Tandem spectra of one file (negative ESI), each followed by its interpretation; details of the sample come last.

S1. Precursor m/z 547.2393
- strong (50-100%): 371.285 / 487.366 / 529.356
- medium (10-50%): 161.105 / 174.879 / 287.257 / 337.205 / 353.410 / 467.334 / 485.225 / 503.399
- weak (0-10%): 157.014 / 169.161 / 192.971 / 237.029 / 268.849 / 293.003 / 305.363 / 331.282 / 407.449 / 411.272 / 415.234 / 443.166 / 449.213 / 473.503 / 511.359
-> Ion formula probably C25H39O13-. This scan alone may not settle the call. Some main peaks are unassigned, so the spectrum may be mixed. RT = 2549 s Collision energy 35.

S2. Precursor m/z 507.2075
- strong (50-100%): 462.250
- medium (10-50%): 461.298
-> Ion formula probably C22H35O13-. This scan alone may not settle the call. Some main peaks are unassigned, so the spectrum may be mixed. RT = 2549 s Collision energy 35.

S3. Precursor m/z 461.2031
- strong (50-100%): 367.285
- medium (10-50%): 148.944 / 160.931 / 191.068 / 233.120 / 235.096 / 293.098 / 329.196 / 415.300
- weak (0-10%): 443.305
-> Ion formula probably C21H33O11-. Another ion of the same compound would help confirm this. Some main peaks are unassigned, so the spectrum may be mixed. RT = 2550 s Collision energy 35.

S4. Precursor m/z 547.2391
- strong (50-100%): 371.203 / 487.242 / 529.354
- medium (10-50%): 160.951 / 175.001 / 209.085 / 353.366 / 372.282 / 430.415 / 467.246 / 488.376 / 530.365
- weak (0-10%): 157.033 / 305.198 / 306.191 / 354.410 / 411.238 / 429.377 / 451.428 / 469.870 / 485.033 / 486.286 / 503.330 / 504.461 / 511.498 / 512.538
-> Ion formula probably C25H39O13-. This scan alone may not settle the call. Some main peaks are unassigned, so the spectrum may be mixed. RT = 2553 s Collision energy 35.

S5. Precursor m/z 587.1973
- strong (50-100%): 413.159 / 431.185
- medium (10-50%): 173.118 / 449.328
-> Formula candidates: C30H37O8P2- (75% of fragment height). Top candidate: [M-H]- of C30H38O8P2. RT = 2557 s Collision energy 35.

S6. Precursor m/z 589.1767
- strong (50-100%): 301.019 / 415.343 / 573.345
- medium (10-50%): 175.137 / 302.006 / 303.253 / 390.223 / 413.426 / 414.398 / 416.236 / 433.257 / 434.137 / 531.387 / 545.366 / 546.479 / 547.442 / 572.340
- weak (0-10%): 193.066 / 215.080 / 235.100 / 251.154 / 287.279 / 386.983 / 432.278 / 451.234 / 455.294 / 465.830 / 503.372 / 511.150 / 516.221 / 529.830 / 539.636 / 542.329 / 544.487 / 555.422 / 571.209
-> Ion formula probably C25H33O16-. Some main peaks are unassigned, so the spectrum may be mixed. RT = 2562 s Collision energy 35.

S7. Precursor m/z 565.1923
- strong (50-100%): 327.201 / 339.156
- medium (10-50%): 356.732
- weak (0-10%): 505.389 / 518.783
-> Composition C27H33O13-; not identified further. This scan alone may not settle the call. Some main peaks are unassigned, so the spectrum may be mixed. RT = 2565 s Collision energy 35.

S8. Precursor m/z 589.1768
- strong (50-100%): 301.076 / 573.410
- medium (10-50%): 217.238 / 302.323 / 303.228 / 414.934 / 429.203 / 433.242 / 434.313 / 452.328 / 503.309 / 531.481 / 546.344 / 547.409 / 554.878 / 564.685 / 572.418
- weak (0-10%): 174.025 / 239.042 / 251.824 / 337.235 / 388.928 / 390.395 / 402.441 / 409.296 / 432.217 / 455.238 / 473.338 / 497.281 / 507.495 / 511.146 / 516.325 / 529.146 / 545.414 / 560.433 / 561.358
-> Ion formula probably C25H33O16-. Some main peaks are unassigned, so the spectrum may be mixed. RT = 2565 s Collision energy 35.

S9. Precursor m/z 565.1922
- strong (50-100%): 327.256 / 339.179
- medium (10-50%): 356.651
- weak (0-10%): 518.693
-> Composition C27H33O13-; not identified further. This scan alone may not settle the call. RT = 2567 s Collision energy 35.

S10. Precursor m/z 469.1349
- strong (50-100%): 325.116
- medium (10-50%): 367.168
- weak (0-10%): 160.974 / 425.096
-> Ion formula probably C21H25O12-. RT = 2567 s Collision energy 35.

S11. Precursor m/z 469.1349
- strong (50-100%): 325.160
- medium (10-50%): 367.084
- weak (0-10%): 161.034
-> Ion formula probably C21H25O12-. This scan alone may not settle the call. Some main peaks are unassigned, so the spectrum may be mixed. RT = 2571 s Collision energy 35.

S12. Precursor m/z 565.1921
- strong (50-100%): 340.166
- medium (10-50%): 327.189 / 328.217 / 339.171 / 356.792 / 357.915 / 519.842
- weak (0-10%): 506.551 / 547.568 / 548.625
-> Composition C27H33O13-; not identified further. This scan alone may not settle the call. RT = 2571 s Collision energy 35.

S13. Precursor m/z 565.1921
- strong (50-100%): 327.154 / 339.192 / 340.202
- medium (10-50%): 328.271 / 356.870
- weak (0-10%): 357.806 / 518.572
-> Composition C27H33O13-; not identified further. This scan alone may not settle the call. Some main peaks are unassigned, so the spectrum may be mixed. RT = 2574 s Collision energy 35.

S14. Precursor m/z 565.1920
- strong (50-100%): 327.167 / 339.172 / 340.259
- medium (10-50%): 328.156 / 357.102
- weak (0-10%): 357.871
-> Ion formula probably C27H33O13-. This scan alone may not settle the call. Some main peaks are unassigned, so the spectrum may be mixed. RT = 2577 s Collision energy 35.

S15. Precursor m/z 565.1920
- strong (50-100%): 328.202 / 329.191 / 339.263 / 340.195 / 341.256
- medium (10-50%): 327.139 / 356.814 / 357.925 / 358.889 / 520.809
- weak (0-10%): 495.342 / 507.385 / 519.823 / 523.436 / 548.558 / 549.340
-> Ion formula probably C27H33O13-. This scan alone may not settle the call. Some main peaks are unassigned, so the spectrum may be mixed. RT = 2577 s Collision energy 35.

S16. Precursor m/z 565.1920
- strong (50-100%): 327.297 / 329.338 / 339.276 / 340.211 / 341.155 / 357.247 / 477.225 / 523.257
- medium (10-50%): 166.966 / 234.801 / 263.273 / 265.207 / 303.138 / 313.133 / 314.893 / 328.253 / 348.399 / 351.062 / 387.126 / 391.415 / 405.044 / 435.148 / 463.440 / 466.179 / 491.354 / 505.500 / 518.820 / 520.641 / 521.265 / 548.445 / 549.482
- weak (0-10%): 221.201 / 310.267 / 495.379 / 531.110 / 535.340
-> Ion formula probably C27H33O13-. This scan alone may not settle the call. Some main peaks are unassigned, so the spectrum may be mixed. RT = 2580 s Collision energy 35.

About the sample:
Listed for the study as a whole: Petroselinum crispum, blank sample
Instrument: LTQ-FT (Thermo Fisher Scientific)
Run details: tissue: shoot; organism: Petroselinum crispum; treatment: cultivation shelf grown; cultivar: Paramount
Data set: LC-MS analysis of parsley
